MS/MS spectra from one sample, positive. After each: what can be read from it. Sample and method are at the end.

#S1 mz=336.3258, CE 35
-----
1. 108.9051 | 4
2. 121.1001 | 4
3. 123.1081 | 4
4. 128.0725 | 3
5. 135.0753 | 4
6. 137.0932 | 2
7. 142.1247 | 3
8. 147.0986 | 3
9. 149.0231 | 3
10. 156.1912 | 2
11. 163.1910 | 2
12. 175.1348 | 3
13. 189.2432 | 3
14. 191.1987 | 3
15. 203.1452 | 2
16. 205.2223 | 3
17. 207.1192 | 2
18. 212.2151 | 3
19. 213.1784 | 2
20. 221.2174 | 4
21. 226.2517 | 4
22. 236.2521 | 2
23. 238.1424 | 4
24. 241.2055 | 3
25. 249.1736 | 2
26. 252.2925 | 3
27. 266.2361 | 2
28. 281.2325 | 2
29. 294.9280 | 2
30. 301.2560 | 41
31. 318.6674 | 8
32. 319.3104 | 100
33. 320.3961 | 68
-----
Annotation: Best ion formula, uncertain: C22H42NO+. This scan alone may not settle the call. Some main peaks are unassigned, so the spectrum may be mixed. RT = 101.5 min

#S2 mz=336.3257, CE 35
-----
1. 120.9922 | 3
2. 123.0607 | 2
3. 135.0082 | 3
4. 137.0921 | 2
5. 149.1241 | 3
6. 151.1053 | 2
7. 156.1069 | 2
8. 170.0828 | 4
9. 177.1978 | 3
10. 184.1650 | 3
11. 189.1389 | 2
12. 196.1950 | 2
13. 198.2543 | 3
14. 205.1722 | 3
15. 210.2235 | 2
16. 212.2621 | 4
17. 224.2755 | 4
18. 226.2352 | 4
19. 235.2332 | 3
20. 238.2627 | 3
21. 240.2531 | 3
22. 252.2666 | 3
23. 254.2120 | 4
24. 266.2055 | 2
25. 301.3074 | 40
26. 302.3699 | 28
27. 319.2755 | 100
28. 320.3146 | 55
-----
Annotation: Best ion formula, uncertain: C22H42NO+. This scan alone may not settle the call. Some main peaks are unassigned, so the spectrum may be mixed. RT = 101.5 min

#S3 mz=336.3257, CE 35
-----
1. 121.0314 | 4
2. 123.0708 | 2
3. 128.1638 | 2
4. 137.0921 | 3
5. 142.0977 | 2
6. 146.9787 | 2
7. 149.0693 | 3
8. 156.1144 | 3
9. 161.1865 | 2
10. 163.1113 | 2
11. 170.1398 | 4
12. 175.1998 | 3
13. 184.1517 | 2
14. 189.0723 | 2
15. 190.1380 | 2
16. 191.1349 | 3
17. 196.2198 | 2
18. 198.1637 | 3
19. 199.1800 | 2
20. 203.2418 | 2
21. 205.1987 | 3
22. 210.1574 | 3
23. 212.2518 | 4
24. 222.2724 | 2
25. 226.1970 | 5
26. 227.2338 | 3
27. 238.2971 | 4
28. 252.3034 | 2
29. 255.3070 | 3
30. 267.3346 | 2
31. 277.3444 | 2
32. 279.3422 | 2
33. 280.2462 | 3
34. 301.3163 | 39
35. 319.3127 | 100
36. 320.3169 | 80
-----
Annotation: Best ion formula, uncertain: C22H42NO+. This scan alone may not settle the call. Some main peaks are unassigned, so the spectrum may be mixed. RT = 101.6 min

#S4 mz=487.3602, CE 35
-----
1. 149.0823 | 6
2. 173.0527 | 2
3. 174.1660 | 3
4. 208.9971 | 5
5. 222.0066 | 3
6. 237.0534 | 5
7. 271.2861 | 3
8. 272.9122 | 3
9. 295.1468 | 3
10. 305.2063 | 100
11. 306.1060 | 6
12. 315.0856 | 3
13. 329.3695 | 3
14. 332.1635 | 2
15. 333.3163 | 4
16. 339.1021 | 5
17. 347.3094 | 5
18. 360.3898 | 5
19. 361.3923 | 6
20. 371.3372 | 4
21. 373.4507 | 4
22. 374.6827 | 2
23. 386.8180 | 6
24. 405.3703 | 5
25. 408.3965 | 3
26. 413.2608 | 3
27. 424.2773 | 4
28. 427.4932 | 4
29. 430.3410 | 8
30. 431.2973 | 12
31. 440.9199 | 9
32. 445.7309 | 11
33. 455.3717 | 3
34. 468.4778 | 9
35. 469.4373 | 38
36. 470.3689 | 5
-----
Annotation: Losses from the precursor: C4H8 to 431.2973. Small ions: 149.0823 C7H9N4+. RT = 101.9 min

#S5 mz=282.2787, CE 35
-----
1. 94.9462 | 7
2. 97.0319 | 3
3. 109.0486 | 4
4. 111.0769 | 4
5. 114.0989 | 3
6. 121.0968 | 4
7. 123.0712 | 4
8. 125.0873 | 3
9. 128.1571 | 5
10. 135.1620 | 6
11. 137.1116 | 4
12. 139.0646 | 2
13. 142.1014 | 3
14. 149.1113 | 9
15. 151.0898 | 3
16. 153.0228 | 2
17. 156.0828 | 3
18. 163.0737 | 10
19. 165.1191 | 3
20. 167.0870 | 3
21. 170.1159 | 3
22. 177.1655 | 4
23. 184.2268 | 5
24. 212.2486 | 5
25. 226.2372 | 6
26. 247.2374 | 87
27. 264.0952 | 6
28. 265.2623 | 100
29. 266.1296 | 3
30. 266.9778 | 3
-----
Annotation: Best ion formula, uncertain: C18H36NO+. Some main peaks are unassigned, so the spectrum may be mixed. RT = 102.0 min

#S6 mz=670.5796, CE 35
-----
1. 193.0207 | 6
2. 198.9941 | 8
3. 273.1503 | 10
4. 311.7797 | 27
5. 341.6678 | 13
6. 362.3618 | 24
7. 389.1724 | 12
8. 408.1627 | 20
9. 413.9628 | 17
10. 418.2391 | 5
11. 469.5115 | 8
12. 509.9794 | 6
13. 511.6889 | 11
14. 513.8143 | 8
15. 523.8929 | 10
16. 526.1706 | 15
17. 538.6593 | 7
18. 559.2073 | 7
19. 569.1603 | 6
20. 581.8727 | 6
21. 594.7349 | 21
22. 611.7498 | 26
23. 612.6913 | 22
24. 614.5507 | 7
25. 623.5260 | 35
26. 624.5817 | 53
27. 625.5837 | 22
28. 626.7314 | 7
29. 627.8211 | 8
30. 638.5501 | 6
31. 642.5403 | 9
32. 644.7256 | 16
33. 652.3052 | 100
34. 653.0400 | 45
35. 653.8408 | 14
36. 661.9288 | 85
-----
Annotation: Reads as inorganic or metal-containing ion. (p = 0.65). RT = 102.1 min

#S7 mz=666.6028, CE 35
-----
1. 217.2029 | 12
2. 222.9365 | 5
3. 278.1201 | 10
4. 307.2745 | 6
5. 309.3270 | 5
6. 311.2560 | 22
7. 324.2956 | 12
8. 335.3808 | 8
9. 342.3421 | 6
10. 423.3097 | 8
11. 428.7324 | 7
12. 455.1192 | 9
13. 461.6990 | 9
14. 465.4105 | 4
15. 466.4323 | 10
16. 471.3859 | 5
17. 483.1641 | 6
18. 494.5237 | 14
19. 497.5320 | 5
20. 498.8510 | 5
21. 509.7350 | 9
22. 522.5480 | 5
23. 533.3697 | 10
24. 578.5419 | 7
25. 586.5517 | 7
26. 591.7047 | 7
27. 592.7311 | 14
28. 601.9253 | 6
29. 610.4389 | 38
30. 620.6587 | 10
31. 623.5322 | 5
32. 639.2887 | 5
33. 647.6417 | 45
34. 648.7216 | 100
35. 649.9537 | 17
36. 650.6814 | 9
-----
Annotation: Best ion formula, uncertain: C41H80NO5+. Some main peaks are unassigned, so the spectrum may be mixed. RT = 102.1 min

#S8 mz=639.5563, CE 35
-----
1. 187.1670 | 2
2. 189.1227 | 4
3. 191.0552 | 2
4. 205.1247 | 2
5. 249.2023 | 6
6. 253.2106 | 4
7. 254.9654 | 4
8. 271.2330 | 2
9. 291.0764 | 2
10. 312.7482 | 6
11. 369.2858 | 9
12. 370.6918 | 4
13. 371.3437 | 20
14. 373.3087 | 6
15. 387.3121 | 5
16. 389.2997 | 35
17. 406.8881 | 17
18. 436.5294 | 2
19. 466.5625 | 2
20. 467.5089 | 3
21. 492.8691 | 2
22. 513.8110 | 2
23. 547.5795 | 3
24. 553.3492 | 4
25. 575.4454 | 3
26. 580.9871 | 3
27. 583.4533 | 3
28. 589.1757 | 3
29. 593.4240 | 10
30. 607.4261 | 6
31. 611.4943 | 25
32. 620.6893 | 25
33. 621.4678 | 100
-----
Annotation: Best ion formula, uncertain: C39H75O6+. This scan alone may not settle the call. Some main peaks are unassigned, so the spectrum may be mixed. RT = 102.3 min

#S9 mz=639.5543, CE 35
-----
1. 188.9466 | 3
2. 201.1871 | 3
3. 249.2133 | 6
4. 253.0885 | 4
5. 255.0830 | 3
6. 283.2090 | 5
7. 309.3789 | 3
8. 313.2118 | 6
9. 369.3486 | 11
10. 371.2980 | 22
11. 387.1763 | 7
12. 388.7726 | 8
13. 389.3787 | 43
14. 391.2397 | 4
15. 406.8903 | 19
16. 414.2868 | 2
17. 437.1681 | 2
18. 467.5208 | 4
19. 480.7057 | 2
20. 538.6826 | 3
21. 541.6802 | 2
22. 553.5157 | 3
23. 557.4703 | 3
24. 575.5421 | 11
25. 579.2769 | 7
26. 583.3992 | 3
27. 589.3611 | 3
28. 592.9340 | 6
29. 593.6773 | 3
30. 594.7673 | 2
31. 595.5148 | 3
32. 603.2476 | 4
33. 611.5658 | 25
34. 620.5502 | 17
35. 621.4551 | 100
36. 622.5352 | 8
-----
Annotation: Best ion formula, uncertain: C39H75O6+. This scan alone may not settle the call. Some main peaks are unassigned, so the spectrum may be mixed. RT = 102.3 min

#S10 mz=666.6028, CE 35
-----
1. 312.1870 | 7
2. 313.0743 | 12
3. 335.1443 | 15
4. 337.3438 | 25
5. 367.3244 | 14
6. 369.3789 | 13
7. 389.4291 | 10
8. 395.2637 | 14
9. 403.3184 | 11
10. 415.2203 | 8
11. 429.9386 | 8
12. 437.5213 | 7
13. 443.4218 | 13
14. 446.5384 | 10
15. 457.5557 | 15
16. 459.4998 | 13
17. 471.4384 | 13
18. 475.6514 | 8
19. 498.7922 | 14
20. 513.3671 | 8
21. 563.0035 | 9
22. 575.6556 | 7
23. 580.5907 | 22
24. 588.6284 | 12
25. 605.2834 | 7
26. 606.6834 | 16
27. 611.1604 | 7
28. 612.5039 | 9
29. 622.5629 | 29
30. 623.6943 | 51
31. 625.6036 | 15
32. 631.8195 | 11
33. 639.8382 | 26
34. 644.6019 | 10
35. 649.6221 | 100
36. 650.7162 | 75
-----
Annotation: Best ion formula, uncertain: C41H80NO5+. Some main peaks are unassigned, so the spectrum may be mixed. RT = 102.4 min

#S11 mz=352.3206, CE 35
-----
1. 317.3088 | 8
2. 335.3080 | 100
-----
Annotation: Best ion formula, uncertain: C22H42NO2+. Some main peaks are unassigned, so the spectrum may be mixed. RT = 102.5 min

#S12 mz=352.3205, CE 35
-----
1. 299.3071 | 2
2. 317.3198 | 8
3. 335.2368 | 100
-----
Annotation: Composition C22H42NO2+; not identified further. This scan alone may not settle the call. Some main peaks are unassigned, so the spectrum may be mixed. RT = 102.5 min

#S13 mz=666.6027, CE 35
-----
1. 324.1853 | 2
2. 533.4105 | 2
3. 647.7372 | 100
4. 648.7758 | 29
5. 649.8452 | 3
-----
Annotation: Reads as inorganic or metal-containing ion. (p = 0.65). RT = 102.5 min

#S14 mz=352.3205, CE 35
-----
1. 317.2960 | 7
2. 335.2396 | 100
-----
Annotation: Composition C22H42NO2+; not identified further. This scan alone may not settle the call. Some main peaks are unassigned, so the spectrum may be mixed. RT = 102.5 min

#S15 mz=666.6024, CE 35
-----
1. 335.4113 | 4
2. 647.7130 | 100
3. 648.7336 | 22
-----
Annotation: Reads as inorganic or metal-containing ion. (p = 0.65). RT = 102.6 min

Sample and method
Instrument: LTQ-FT (Thermo Fisher Scientific)
Sample: blank injection
Study: LC-MS analysis of parsley
